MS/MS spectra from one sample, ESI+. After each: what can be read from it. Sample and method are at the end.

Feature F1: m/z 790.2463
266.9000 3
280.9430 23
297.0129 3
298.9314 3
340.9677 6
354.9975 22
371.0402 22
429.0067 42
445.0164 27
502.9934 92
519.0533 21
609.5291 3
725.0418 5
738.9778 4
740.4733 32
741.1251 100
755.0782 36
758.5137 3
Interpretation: Reads as siloxane background ion. A better scan would help confirm this. RT = 17.1 min

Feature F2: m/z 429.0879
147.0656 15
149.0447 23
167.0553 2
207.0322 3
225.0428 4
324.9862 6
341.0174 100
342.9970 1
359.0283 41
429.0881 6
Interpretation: Reads as siloxane background ion. RT = 16.4 min

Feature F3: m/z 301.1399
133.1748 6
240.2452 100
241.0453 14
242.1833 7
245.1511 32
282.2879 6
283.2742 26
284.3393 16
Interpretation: Best ion formula, uncertain: C16H22NaO4+. RT = 17.0 min

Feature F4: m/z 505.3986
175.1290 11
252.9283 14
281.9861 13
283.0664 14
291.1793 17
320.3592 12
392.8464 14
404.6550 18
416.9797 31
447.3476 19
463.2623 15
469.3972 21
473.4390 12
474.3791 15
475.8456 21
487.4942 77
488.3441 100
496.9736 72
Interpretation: Best ion formula, uncertain: C30H53N2O4+. A better scan would help confirm this. Much of the strong signal is not assigned to this ion. RT = 17.5 min

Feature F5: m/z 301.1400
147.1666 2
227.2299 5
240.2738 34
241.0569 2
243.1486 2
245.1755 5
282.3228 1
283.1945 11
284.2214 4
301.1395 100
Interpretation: Best ion formula, uncertain: C16H22NaO4+. RT = 17.8 min

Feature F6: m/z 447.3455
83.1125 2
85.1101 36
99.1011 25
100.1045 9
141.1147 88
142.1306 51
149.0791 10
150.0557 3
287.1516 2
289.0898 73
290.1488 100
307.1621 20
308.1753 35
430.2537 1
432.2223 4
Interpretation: Best ion formula, uncertain: C28H47O4+. A better scan would help confirm this. Much of the strong signal is not assigned to this ion. RT = 17.3 min

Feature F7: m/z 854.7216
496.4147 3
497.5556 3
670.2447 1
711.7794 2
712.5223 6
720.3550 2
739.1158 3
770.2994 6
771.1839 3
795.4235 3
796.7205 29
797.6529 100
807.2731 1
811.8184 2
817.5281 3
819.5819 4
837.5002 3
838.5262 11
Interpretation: Best ion formula, uncertain: C54H96NO6+. RT = 17.0 min.
Annotated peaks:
797.6529: C50H87NO6+•

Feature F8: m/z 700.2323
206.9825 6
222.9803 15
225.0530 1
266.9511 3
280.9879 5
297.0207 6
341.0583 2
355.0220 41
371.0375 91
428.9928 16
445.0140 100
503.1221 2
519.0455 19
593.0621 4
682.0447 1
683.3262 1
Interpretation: Reads as siloxane background ion. A better scan would help confirm this. RT = 18.3 min

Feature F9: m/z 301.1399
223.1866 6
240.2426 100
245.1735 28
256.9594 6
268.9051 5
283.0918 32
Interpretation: Composition C16H22NaO4+; not identified further. Another ion of the same compound would help confirm this. RT = 18.3 min

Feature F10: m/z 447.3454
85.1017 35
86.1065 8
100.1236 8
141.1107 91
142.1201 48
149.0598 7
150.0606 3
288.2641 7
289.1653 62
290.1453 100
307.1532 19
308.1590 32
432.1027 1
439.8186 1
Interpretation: Ion C28H47O4+, likely [M+H]+ of C28H46O4; structure open. Much of the strong signal is not assigned to this ion. RT = 18.0 min

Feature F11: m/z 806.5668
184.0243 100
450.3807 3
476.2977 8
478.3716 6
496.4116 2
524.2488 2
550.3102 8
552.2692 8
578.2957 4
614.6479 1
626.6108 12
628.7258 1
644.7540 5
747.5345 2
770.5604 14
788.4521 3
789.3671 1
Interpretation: Ion C46H81NO8P+, likely [M+H]+ of C46H80NO8P; structure open. RT = 18.3 min.
Annotated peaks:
184.0243: C7H6NO5+

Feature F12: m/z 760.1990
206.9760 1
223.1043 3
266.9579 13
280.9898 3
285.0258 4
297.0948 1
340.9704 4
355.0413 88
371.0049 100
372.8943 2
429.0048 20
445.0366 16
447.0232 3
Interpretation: Reads as siloxane background ion. A better scan would help confirm this. RT = 18.0 min

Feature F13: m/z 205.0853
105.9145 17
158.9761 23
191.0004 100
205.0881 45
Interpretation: Best ion formula, uncertain: C12H13O3+. RT = 16.7 min

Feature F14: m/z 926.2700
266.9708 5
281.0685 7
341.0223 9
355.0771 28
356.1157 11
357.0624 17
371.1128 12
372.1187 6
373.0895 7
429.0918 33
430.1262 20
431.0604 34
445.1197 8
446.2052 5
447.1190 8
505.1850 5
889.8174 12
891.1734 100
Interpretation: Reads as siloxane background ion. A better scan would help confirm this. RT = 17.5 min

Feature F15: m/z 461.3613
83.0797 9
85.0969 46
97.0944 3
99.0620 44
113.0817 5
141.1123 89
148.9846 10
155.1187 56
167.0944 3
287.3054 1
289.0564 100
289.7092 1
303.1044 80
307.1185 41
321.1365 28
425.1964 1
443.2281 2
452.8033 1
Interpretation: Composition C29H49O4+; not identified further. A better scan would help confirm this. Much of the strong signal is not assigned to this ion. RT = 16.3 min

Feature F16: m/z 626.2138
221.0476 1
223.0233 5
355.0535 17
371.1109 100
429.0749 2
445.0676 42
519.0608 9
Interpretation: Reads as siloxane background ion. A better scan would help confirm this. RT = 16.3 min

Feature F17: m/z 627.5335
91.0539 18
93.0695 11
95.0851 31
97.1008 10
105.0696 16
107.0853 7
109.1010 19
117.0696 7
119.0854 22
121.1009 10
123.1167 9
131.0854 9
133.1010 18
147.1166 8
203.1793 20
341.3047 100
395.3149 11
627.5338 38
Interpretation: Best ion formula, uncertain: C41H71O4+. RT = 17.2 min.
Annotated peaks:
627.5338: precursor
395.3149: C24H43O4+
341.3047: C21H41O3+
203.1793: C15H23+
147.1166: C11H15+
133.1010: C10H13+
131.0854: C10H11+
123.1167: C9H15+
121.1009: C9H13+
119.0854: C9H11+
117.0696: C9H9+
109.1010: C8H13+
107.0853: C8H11+
105.0696: C8H9+
97.1008: C7H13+
95.0851: C7H11+
93.0695: C7H9+
91.0539: C7H7+

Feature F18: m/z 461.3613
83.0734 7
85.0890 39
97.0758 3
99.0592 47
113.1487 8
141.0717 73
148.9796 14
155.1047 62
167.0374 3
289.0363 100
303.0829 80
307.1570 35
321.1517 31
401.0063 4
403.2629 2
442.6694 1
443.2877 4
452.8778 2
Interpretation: Composition C29H49O4+; not identified further. A better scan would help confirm this. Much of the strong signal is not assigned to this ion. RT = 17.9 min

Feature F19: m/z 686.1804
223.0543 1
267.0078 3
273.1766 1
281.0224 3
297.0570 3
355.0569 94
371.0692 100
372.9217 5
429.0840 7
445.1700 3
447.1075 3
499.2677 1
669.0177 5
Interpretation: Reads as siloxane background ion. A better scan would help confirm this. RT = 16.2 min

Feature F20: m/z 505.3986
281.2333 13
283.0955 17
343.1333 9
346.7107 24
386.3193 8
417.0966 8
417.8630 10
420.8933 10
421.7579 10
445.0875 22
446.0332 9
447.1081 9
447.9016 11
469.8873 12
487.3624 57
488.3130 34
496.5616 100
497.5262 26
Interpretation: Best ion formula, uncertain: C30H53N2O4+. A better scan would help confirm this. Much of the strong signal is not assigned to this ion. RT = 16.3 min

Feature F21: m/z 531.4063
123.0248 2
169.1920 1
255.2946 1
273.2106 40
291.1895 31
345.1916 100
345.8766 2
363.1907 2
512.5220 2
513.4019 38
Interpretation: Best ion formula, uncertain: C30H59O5S+. A better scan would help confirm this. Much of the strong signal is not assigned to this ion. RT = 16.5 min

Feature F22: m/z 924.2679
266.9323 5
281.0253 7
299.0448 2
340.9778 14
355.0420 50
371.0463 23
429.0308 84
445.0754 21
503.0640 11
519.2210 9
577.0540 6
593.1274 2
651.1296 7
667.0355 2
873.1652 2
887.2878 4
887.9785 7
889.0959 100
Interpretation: Reads as siloxane background ion. A better scan would help confirm this. RT = 17.7 min

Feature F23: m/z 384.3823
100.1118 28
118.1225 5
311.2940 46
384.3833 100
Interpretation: Tentatively Diethylaminoethyl stearate, CCCCCCCCCCCCCCCCCC(=O)OCCN(CC)CC or a related isomer (C24H49NO2, [M+H]+). Class: Fatty Acyls. RT = 16.8 min.
Annotated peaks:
384.3833: precursor
311.2940: C20H39O2+ (loss of C4H11N)
118.1225: C6H16NO+
100.1118: C6H14N+
Structure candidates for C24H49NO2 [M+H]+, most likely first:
Diethylaminoethyl stearate, CCCCCCCCCCCCCCCCCC(=O)OCCN(CC)CC 0.53
not listed 0.47

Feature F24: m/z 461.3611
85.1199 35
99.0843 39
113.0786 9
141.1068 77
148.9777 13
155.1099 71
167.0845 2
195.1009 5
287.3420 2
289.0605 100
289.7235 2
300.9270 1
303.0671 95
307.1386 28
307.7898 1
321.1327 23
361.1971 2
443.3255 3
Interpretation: Best ion formula, uncertain: C29H49O4+. A better scan would help confirm this. Much of the strong signal is not assigned to this ion. RT = 16.9 min

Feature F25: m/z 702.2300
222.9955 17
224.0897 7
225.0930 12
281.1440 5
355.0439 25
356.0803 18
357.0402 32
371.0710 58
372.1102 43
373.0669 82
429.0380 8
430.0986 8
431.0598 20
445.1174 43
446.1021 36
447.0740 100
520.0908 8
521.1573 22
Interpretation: Reads as siloxane background ion. A better scan would help confirm this. RT = 18.2 min

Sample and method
Sample origin: Homo sapiens
Acquired on: LTQ Velos ETD
Method: LC-MS/MS lipidomics, positive mode
Material: cerebrospinal fluid
Clinical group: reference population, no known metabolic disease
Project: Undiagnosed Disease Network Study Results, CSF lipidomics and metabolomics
